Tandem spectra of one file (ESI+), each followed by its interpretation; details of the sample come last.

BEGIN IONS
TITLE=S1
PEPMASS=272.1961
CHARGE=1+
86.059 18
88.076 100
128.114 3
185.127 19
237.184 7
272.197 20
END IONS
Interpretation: Tentative composition C13H26N3O3+. A better scan would help confirm this. tR 1039 s.
Peak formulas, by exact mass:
- 272.197 precursor
- 185.127 C9H17N2O2+ (C4H9NO lost)
- 88.076 C4H10NO+
- 86.059 C4H8NO+

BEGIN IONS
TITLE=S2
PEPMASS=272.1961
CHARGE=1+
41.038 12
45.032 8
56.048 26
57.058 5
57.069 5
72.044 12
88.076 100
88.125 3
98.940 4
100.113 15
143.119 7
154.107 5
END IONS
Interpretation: Ion C13H26N3O3+, likely [M+H]+ of C13H25N3O3; structure open. A better scan would help confirm this. tR 1040 s.
Peak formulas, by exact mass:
- 88.076 C4H10NO+
- 72.044 C3H6NO+
- 57.069 C4H9+
- 41.038 C3H5+

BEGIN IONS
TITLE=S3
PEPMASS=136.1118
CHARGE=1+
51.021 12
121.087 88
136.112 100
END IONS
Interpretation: Ion formula C9H14N+; adduct and structure open. tR 1044 s.

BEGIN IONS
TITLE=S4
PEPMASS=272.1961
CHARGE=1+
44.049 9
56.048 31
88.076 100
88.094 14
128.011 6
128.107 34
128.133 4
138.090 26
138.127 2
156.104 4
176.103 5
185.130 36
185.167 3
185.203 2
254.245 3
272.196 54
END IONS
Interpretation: Fragments with one fitting formula: 128.107 C7H14NO+, 88.076 C4H10NO+, 44.049 C2H6N+. tR 1045 s.

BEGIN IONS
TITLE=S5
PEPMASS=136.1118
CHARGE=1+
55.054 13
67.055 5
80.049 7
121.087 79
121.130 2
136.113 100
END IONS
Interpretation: Ion formula C9H14N+; adduct and structure open. A better scan would help confirm this. tR 1046 s.
Peak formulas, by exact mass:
- 136.113 precursor
- 121.087 C8H11N+•
- 80.049 C5H6N+ (C4H8 lost)
- 67.055 C5H7+ (C4H7N lost)
- 55.054 C4H7+ (C5H7N lost)

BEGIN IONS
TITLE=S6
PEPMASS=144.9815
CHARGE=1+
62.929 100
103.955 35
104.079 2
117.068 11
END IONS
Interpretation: Likely inorganic or metal-containing ion. tR 1046 s.

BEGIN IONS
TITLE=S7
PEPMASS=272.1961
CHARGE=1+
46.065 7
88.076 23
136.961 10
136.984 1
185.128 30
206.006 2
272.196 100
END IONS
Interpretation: Fragments with one fitting formula: 88.076 C4H10NO+, 46.065 C2H8N+. tR 1049 s.

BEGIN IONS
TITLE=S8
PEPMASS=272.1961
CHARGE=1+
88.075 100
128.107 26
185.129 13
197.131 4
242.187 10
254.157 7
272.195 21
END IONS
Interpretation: Neutral losses: CH2O to 242.187. Fragments with one fitting formula: 128.107 C7H14NO+, 88.075 C4H10NO+. Candidate ion formulas, none certain: C13H26N3O3+, score 0.42. tR 1049 s.

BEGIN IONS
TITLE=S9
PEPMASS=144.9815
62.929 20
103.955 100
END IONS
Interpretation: Likely inorganic or metal-containing ion. tR 1049 s.

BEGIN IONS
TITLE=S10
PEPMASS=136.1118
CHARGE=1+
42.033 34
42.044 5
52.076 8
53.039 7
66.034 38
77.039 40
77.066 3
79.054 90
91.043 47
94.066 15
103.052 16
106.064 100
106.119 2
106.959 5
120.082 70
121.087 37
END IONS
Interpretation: Ion formula C9H14N+; adduct and structure open. A better scan would help confirm this. tR 1052 s.
Peak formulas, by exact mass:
- 106.064 C7H8N+ (C2H6 lost)
- 79.054 C6H7+ (C3H7N lost)
- 77.039 C6H5+ (C3H9N lost)
- 66.034 C4H4N+ (C5H10 lost)
- 53.039 C4H5+ (C5H9N lost)
- 42.033 C2H4N+ (C7H10 lost)

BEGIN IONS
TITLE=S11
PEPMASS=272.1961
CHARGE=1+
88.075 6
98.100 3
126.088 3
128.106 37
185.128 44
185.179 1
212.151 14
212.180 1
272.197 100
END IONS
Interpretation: Candidate ion formulas, none certain: C13H26N3O3+, score 0.56. The first would be C13H25N3O3 as [M+H]+. Assuming C13H26N3O3+: fragments: 185.128 C9H17N2O2+, 128.106 C7H14NO+, 88.075 C4H10NO+. tR 1054 s.

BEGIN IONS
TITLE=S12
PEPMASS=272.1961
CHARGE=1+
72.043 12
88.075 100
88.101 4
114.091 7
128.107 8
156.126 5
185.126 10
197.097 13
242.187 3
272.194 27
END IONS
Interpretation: Fragments with one fitting formula: 128.107 C7H14NO+, 114.091 C6H12NO+, 88.075 C4H10NO+. Candidate ion formulas, none certain: C13H26N3O3+, score 0.28. tR 1054 s.

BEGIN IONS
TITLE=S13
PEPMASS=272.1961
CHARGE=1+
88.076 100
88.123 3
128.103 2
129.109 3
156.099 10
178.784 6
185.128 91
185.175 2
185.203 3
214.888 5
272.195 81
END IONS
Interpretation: Fragments with one fitting formula: 88.076 C4H10NO+. Candidate ion formulas, none certain: C13H26N3O3+, score 0.32. tR 1056 s.

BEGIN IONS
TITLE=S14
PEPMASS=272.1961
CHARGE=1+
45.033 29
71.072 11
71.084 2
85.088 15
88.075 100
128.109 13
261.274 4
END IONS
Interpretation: Fragments with one fitting formula: 88.075 C4H10NO+. Candidate ion formulas, none certain: C13H26N3O3+, score 0.27. tR 1056 s.

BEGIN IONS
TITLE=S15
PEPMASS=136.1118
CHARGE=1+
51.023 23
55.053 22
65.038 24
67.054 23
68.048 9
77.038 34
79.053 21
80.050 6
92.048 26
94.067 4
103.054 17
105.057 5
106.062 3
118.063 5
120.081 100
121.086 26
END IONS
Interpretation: Ion formula C9H14N+; adduct and structure open. A better scan would help confirm this. tR 1058 s.
Peak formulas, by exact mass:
- 120.081 C8H10N+ (CH4 lost)
- 80.050 C5H6N+ (C4H8 lost)
- 79.053 C6H7+ (C3H7N lost)
- 77.038 C6H5+ (C3H9N lost)
- 67.054 C5H7+ (C4H7N lost)
- 65.038 C5H5+ (C4H9N lost)
- 55.053 C4H7+ (C5H7N lost)
- 51.023 C4H3+ (C5H11N lost)

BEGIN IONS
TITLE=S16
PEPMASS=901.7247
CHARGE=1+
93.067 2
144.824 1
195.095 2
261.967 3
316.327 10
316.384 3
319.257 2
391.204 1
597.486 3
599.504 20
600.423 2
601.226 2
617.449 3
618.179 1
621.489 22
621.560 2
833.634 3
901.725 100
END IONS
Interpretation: Tentative composition C57H98NaO6+. tR 1060 s.
Peak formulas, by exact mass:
- 901.725 precursor
- 621.560 C43H73O2+
- 621.489 C41H65O4+
- 599.504 C39H67O4+

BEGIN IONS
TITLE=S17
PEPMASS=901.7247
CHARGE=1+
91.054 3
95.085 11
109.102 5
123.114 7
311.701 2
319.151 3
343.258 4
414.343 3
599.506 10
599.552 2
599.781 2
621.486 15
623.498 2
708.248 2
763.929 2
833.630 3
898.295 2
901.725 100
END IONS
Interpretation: Ion C57H98NaO6+, likely [M+Na]+ of C57H98O6; structure open. A better scan would help confirm this. tR 1063 s.
Peak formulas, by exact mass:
- 901.725 precursor
- 623.498 C39H68NaO4+
- 319.151 C16H24NaO5+
- 109.102 C8H13+
- 95.085 C7H11+
- 91.054 C7H7+

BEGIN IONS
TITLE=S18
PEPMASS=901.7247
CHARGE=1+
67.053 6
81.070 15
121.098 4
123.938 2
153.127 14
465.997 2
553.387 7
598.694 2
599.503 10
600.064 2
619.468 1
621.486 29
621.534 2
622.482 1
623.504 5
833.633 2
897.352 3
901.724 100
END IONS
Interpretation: Tentative composition C57H98NaO6+. Class: Glycerolipids. tR 1064 s.
Peak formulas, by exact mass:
- 901.724 precursor
- 623.504 C41H67O4+
- 619.468 C39H64NaO4+
- 599.503 C39H67O4+
- 153.127 C10H17O+
- 81.070 C6H9+
- 67.053 C5H7+

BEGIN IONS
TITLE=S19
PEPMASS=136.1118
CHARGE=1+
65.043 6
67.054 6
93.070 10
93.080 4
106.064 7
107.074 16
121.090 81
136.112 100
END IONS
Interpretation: Ion formula C9H14N+; adduct and structure open. A better scan would help confirm this. tR 1067 s.

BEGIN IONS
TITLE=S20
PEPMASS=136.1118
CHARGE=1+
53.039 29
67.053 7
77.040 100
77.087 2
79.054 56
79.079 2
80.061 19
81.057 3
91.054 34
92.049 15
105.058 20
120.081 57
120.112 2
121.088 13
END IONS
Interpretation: Ion formula C9H14N+; adduct and structure open. tR 1069 s.
Peak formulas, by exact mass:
- 121.088 C8H11N+•
- 120.081 C8H10N+ (CH4 lost)
- 92.049 C6H6N+ (C3H8 lost)
- 91.054 C7H7+ (C2H7N lost)
- 79.054 C6H7+ (C3H7N lost)
- 53.039 C4H5+ (C5H9N lost)

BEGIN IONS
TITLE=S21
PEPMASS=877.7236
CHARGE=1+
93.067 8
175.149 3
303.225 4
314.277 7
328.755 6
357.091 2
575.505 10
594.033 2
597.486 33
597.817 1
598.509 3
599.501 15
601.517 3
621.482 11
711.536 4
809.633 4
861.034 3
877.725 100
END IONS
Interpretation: Tentative composition C55H98NaO6+. tR 1071 s.
Peak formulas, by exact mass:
- 877.725 precursor
- 621.482 C39H66NaO4+

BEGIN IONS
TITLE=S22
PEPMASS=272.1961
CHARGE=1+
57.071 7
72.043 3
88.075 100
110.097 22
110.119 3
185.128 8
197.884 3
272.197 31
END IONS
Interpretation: Fragments with one fitting formula: 88.075 C4H10NO+. Candidate ion formulas, none certain: C13H26N3O3+, score 0.21. tR 1071 s.

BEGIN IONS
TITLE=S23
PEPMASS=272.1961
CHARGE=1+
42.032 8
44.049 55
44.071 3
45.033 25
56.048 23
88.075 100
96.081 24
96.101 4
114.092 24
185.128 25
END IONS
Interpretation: Candidate ion formulas, none certain: C13H26N3O3+, score 0.56. The first would be C13H25N3O3 as [M+H]+. Assuming C13H26N3O3+: fragment formulas: 185.128 C9H17N2O2+, 114.092 C6H12NO+, 96.081 C6H10N+, 88.075 C4H10NO+, 45.033 C2H5O+, 44.049 C2H6N+. tR 1071 s.

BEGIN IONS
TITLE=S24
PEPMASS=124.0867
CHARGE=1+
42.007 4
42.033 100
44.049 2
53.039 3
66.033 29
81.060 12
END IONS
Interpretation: Ion C6H10N3+, likely [M+H]+ of C6H9N3; structure open. A better scan would help confirm this. tR 1073 s.
Chance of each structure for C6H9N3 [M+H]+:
- 2,4,6-trimethyl-1,3,5-triazine, Cc1nc(C)nc(C)n1 14%
- Cyanomethine, Cc1cc(N)nc(C)n1 8%
- 2,5-dimethylpyrimidin-4-amine, Cc1ncc(C)c(N)n1 3%
- other 75%
Peak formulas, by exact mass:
- 66.033 C4H4N+ (C2H6N2 lost)
- 42.033 C2H4N+ (C4H6N2 lost)

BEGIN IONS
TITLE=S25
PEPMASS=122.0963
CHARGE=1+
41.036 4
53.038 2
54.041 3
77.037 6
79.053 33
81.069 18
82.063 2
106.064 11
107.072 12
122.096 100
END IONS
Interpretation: Ion formula C8H12N+; adduct and structure open. Class: Pyridines and derivatives. A better scan would help confirm this. tR 1073 s.
Peak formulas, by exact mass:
- 122.096 precursor
- 107.072 C7H9N+•
- 106.064 C7H8N+ (CH4 lost)
- 81.069 C6H9+ (C2H3N lost)
- 79.053 C6H7+ (C2H5N lost)
- 53.038 C4H5+ (C4H7N lost)

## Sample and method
Organism: Aspergillus section Flavi
MS platform: Agilent Quadrupole Time-of-Flight LC/MS
Preparation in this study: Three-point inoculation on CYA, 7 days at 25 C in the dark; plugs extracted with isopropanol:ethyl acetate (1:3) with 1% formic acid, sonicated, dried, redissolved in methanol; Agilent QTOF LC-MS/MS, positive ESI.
Medium: Czapek yeast agar (CYA)
Extract: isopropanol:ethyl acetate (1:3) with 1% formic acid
Time: 7 days
Material: agar culture plugs
Project: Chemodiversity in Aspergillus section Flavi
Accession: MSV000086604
